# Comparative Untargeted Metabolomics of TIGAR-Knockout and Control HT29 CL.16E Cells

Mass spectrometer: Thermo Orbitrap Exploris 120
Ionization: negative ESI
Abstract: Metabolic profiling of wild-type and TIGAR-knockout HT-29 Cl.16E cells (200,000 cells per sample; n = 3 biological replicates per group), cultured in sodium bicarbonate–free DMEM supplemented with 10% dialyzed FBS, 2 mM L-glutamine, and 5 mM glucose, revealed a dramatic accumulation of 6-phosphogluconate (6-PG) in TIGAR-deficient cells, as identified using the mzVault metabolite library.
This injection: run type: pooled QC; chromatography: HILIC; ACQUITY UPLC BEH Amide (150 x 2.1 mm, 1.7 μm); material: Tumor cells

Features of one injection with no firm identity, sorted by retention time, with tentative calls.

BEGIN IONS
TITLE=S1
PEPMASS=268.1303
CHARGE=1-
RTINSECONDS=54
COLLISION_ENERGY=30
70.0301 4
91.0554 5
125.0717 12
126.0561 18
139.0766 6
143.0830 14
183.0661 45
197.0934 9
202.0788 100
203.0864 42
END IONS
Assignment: By mass alone: 143.0830 C6H11N2O2-, 139.0766 C8H11O2-, 126.0561 C6H8NO2-, 125.0717 C6H9N2O-. Formula: undetermined. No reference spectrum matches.

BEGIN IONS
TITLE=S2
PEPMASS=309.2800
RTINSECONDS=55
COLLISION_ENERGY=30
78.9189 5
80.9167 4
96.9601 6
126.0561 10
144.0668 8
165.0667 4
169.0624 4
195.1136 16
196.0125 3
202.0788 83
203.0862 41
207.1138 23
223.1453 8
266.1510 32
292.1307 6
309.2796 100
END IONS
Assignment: Tentative composition C20H37O2-. Some main peaks are unassigned, so the spectrum may be mixed.

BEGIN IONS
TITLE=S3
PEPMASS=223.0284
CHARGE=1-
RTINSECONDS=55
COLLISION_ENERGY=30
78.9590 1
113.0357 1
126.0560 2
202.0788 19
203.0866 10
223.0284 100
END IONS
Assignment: Formula: undetermined. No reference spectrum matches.

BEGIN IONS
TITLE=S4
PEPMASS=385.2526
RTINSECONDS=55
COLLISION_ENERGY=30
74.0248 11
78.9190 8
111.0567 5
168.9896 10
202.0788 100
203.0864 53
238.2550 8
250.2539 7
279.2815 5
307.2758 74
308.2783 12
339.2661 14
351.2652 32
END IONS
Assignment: Neutral losses: H2S to 351.2652. By mass alone: 74.0248 C2H4NO2-. Ranked ion formulas (unconfirmed): C20H37N2O3S- 0.27. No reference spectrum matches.

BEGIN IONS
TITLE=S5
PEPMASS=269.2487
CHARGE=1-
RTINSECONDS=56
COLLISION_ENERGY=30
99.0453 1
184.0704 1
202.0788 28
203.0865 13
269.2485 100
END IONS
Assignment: Tentative composition C17H33O2-.

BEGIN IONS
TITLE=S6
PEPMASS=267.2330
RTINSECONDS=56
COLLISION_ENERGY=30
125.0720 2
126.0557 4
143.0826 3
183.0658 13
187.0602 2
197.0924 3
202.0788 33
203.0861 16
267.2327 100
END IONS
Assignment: Formula: undetermined. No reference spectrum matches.

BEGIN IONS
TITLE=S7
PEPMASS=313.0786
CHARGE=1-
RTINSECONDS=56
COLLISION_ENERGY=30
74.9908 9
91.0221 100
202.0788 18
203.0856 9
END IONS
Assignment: Ranked ion formulas (unconfirmed): C11H21O6S2- 0.29. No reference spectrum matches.

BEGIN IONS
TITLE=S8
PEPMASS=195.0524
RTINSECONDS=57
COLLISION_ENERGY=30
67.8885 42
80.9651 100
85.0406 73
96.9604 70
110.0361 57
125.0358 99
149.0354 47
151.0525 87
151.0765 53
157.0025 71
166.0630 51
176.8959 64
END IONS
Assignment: Tentative composition C7H7N4O3-.

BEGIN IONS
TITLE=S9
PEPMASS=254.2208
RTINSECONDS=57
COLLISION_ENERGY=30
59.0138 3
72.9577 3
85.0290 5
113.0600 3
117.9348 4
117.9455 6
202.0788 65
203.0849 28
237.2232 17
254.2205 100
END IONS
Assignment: Composition C16H29O2-; not identified further. The selected precursor is its M+1 isotope peak.

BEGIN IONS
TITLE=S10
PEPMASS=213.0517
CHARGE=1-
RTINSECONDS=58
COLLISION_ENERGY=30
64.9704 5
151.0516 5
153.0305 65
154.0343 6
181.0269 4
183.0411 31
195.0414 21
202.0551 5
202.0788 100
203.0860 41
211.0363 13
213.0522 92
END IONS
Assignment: Composition C8H9N2O5-; not identified further.

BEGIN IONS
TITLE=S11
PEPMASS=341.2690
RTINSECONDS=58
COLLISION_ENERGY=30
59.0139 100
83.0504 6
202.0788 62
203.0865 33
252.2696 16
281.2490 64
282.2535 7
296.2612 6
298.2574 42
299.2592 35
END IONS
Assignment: Tentative composition C20H37O4-. This ion alone may not settle the call.
Peak assignments: 299.2592 C18H35O3- (C2H2O lost); 281.2490 C18H33O2- (C2H4O2 lost); 83.0504 C5H7O-; 59.0139 C2H3O2-

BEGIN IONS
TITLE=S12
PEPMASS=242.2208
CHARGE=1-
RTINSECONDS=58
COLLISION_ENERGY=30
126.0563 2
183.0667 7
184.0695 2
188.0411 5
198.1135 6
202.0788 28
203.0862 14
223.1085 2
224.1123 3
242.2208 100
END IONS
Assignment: Composition C15H29O2-; not identified further. The selected precursor is its M+1 isotope peak.

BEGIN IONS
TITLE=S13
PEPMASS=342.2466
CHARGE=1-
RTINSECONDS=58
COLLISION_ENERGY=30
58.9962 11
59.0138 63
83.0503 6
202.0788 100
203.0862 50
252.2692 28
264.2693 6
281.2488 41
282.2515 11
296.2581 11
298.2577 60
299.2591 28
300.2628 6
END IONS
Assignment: Neutral losses: CO2 to 298.2577. By mass alone: 83.0503 C5H7O-, 59.0138 C2H3O2-. Formula: undetermined. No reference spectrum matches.

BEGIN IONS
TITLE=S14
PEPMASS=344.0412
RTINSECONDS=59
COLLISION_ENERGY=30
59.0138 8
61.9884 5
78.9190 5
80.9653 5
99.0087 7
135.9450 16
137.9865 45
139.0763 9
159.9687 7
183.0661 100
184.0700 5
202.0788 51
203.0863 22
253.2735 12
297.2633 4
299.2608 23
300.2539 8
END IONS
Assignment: By mass alone: 139.0763 C8H11O2-, 99.0087 C4H3O3-, 59.0138 C2H3O2-. Formula: undetermined. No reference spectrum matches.

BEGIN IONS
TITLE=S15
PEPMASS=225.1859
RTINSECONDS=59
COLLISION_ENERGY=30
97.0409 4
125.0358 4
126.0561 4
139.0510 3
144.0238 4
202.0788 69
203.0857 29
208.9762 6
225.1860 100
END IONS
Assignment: Composition C14H25O2-; not identified further.

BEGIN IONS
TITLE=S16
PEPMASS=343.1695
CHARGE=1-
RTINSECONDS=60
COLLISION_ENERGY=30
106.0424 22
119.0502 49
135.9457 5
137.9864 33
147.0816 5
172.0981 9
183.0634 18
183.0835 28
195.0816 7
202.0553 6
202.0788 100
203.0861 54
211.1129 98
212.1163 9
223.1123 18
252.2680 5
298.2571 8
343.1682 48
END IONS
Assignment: By mass alone: 172.0981 C8H14NO3-. Ranked ion formulas (unconfirmed): C24H23O2- 0.23. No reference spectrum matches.

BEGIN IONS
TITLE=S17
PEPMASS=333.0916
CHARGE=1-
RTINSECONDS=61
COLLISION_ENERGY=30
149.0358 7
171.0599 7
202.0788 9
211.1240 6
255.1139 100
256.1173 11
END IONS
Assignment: Ion C16H17N2O4S-, likely [M-H]- of C16H18N2O4S; structure open. This scan alone may not settle the call.
Peak assignments: 255.1139 C15H15N2O2- (CH2O2S lost); 211.1240 C14H15N2-; 171.0599 C7H11N2OS-; 149.0358 C7H5N2O2-
Chance of each structure for C16H18N2O4S [M-H]-: benzylpenicillenic acid, CC(C)(S)C(NC=C1N=C(Cc2ccccc2)OC1=O)C(=O)O (32%); Penicillin G, CC1(C)SC2C(NC(=O)Cc3ccccc3)C(=O)N2C1C(=O)O (17%); benzylpenillic acid, CC1(C)SC2C(C(=O)O)N=C(Cc3ccccc3)N2C1C(=O)O (6%); CC1(C)SC(C2N=C(Cc3ccccc3)OC2=O)NC1C(=O)O (4%); none of these (41%)

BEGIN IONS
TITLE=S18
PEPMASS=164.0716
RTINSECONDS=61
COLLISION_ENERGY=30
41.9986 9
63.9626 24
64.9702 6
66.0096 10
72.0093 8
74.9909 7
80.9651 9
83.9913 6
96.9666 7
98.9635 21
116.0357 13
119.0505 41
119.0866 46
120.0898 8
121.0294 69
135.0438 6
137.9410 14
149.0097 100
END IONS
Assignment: Tentative composition C9H10NO2-. This ion alone may not settle the call.

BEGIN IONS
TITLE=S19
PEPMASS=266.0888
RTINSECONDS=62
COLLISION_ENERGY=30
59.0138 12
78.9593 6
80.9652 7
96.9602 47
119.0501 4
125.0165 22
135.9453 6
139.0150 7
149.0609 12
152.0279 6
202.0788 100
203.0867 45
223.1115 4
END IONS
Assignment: By mass alone: 139.0150 C5H3N2O3-, 59.0138 C2H3O2-. Formula: undetermined. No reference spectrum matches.

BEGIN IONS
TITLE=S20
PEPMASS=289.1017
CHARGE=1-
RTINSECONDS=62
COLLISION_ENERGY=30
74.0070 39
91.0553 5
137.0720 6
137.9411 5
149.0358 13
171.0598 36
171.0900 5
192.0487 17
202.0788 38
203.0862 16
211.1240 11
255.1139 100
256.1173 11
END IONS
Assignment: Neutral losses: H2S to 255.1139. By mass alone: 137.0720 C7H9N2O-, 91.0553 C7H7-. Formula: undetermined. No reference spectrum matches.

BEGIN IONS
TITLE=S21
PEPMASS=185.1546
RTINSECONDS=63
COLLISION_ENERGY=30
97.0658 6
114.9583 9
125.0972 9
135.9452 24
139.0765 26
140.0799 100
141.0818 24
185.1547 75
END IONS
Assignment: Tentative composition C11H21O2-. The spectrum may be mixed.

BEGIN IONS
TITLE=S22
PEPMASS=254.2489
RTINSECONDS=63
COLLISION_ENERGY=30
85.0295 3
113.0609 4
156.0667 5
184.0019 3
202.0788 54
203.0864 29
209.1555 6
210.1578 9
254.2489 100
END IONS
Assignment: Formula: undetermined. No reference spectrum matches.

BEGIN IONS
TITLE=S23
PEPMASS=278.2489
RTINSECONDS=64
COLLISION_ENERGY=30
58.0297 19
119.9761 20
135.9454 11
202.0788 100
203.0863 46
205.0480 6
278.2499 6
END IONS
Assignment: Composition C18H32NO-; not identified further. This ion alone may not settle the call. Some main peaks are unassigned, so the spectrum may be mixed.

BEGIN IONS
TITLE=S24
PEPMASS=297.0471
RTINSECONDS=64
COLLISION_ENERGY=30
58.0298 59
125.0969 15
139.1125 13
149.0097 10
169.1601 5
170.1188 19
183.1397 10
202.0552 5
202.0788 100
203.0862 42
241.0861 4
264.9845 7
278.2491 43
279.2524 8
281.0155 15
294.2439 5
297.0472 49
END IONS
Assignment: By mass alone: 58.0298 C2H4NO-. Formula: undetermined. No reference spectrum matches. The spectrum may be mixed.

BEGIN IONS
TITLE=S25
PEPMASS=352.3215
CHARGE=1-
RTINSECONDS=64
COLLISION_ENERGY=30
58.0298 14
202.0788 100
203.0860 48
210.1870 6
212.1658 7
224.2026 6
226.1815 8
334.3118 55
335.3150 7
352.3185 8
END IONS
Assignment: Neutral losses: H2O to 334.3118. By mass alone: 58.0298 C2H4NO-. Formula: undetermined. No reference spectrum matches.
